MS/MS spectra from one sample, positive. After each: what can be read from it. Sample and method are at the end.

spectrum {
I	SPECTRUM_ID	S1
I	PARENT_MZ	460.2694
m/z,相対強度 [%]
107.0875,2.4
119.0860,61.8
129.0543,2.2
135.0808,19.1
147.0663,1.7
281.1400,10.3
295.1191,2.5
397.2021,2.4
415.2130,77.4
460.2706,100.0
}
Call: Tentative composition C26H38NO6+. (p = 0.59). tR 0.7 min.
Fragment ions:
  119.0860 C9H11+
  135.0808 C9H11O+
  281.1400 C15H21O5+
  415.2130 C24H31O6+ loss of C2H7N
  460.2706 C26H38NO6+ (precursor)

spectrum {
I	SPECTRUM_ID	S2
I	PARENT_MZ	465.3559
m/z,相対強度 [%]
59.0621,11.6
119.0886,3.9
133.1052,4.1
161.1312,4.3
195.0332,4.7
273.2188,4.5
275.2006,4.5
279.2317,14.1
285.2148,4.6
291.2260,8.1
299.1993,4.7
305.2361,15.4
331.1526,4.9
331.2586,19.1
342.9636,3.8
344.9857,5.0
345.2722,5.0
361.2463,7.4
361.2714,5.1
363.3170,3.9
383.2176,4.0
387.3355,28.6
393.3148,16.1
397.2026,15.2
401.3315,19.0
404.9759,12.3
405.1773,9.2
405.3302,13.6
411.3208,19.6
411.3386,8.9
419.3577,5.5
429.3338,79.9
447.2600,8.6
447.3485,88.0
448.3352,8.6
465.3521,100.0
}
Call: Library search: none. No confident formula. Losses from the precursor: H2O to 447.3485, 2 H2O to 429.3338. tR 1.0 min.

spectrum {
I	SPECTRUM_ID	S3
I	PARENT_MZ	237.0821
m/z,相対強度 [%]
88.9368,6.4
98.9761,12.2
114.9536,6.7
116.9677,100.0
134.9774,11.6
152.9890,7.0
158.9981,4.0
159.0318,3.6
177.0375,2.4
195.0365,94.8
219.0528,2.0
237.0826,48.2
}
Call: Probably not a sample metabolite as such: calcium adduct ion, CaC8H21O3S+. (p = 0.93). tR 1.1 min.

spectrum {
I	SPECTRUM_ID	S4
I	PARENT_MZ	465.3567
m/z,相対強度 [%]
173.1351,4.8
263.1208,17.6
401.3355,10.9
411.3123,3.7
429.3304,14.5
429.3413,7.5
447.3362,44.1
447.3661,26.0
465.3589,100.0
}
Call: Tentative composition C28H49O5+. This scan alone may not settle the call. tR 1.2 min.

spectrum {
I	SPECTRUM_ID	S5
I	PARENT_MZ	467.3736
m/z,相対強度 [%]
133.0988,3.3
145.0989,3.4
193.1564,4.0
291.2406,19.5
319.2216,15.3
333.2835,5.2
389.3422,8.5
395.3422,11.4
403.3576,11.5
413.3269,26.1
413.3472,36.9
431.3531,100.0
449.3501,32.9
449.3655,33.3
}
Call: Tentative composition C28H51O5+. This scan alone may not settle the call. (p = 0.78). tR 1.2 min.
Fragment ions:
  389.3422 C26H45O2+ loss of C2H6O3
  403.3576 C27H47O2+ loss of CH2O2 + H2O
  413.3269 C24H45O5+ loss of C4H6
  431.3531 C28H47O3+ loss of 2 H2O
  449.3655 C28H49O4+ loss of H2O

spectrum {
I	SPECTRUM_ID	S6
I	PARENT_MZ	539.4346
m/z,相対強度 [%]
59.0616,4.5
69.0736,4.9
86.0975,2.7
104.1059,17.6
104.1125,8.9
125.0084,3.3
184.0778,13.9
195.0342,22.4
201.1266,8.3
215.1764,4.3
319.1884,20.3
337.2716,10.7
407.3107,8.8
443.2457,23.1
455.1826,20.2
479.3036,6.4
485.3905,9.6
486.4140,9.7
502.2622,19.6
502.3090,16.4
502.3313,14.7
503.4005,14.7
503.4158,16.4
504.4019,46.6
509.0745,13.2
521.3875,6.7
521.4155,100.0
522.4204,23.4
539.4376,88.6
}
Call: Tentative composition C32H59O6+. This scan alone may not settle the call. tR 1.4 min.

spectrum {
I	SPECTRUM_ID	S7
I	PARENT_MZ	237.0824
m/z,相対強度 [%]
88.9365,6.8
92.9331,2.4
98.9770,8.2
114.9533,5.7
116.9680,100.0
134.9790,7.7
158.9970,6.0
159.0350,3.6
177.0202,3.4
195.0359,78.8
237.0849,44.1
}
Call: Probably not a sample metabolite as such: calcium adduct ion, CaC8H21O3S+. (p = 0.93). tR 1.6 min.

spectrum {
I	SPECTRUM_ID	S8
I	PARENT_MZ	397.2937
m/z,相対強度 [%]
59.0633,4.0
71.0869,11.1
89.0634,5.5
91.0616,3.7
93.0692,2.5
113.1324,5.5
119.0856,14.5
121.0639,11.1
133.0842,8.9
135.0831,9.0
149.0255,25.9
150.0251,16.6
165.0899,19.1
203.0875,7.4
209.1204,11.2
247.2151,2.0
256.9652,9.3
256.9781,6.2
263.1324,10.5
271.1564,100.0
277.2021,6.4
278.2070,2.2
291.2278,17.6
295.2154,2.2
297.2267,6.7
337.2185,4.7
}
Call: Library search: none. No confident formula. Small ions: 119.0856 C9H11+, 113.1324 C8H17+. tR 1.7 min.

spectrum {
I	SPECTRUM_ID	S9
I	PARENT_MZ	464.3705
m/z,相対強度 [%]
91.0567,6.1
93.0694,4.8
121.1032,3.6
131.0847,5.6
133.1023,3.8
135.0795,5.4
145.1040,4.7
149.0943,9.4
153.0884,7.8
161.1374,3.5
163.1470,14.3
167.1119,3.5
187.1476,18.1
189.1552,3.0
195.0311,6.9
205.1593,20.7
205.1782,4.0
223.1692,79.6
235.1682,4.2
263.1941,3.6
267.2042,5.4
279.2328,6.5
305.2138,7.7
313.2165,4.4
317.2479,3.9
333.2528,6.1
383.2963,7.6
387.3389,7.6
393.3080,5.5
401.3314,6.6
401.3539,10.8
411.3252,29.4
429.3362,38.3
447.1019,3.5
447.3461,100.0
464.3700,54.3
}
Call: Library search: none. Formula candidates: C26H51NNaO4+ (69% of fragment height); C28H50NO4+ (68% of fragment height). If right, neutral C26H51NO4, [M+Na]+. Assuming C26H51NNaO4+: peaks explained: 447.3461 C26H48NaO4+, 279.2328 C18H31O2+, 235.1682 C13H24NaO2+, 223.1692 C14H23O2+, 205.1593 C14H21O+, 187.1476 C14H19+, 153.0884 C7H14NaO2+, 149.0943 C8H14NaO+, 135.0795 C7H12NaO+, 93.0694 C7H9+. Losses from the precursor: NH3 to 447.3461, H2O + NH3 to 429.3362. tR 1.7 min.

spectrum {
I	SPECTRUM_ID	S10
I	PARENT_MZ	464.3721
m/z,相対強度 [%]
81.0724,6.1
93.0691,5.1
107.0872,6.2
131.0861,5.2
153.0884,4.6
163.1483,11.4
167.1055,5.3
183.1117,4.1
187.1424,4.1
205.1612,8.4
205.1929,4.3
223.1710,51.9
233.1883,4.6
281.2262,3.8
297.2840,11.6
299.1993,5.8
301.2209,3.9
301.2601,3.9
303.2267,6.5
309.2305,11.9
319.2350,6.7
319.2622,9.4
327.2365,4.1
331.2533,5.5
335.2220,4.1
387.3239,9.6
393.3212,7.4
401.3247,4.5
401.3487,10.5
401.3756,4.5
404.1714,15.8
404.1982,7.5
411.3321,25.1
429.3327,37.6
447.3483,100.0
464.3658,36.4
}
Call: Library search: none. No confident formula. Losses from the precursor: NH3 to 447.3483. Small ions: 163.1483 C12H19+, 131.0861 C10H11+. tR 2.0 min.

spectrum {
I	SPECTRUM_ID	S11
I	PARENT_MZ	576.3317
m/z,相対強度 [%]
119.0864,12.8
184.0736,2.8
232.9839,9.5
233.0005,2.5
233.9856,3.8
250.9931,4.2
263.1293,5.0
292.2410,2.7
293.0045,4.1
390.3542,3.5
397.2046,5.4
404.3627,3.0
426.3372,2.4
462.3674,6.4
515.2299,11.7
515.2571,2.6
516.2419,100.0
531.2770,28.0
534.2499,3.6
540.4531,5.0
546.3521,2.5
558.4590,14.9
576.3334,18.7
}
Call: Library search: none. No confident formula. Losses from the precursor: C2H7N to 531.2770. Small ions: 119.0864 C9H11+. tR 2.5 min.

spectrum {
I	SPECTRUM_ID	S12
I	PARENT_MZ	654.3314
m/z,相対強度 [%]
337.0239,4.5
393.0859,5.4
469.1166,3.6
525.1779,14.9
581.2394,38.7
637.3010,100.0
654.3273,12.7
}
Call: Tentative composition C33H54NO8P2+. This scan alone may not settle the call. tR 2.7 min.

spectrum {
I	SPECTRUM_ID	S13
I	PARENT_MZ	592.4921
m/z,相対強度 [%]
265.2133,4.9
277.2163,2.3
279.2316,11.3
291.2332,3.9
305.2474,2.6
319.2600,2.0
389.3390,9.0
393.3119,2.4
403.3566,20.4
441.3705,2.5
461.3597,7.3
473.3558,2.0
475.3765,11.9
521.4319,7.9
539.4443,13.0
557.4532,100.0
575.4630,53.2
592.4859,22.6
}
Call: Tentative composition C36H66NO5+. This ion alone may not settle the call. tR 2.8 min.

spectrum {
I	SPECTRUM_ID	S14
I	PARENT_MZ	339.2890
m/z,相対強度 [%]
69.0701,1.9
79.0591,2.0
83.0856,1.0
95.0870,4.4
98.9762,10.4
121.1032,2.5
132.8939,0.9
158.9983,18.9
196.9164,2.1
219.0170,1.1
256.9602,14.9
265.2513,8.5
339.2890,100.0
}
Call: Tentative composition C21H39O3+. This scan alone may not settle the call. tR 3.0 min.

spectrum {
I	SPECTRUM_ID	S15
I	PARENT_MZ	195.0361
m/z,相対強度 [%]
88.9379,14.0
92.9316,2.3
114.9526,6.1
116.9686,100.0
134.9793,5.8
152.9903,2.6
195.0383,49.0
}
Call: Reads as inorganic or metal-containing ion. (p = 0.80). tR 3.2 min.

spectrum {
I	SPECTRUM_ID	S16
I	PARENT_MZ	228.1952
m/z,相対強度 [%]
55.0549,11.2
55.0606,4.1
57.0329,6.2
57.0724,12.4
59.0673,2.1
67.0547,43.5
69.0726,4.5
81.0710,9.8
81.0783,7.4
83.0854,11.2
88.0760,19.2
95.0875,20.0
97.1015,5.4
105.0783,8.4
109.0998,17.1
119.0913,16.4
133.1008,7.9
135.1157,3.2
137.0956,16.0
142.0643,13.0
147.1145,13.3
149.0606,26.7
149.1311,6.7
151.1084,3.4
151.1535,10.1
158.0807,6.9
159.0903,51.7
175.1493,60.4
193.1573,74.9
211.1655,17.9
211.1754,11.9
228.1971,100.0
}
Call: Composition C13H26NO2+; not identified further. This scan alone may not settle the call. tR 3.2 min.

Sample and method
Source: Homo sapiens
Clinical group: healthy control
Method: positive mode QTOF
Material: fasted plasma
Dataset: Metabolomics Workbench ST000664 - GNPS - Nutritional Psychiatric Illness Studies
Tags: Metabolomics Workbench, ST000664, MS analysis
Accession: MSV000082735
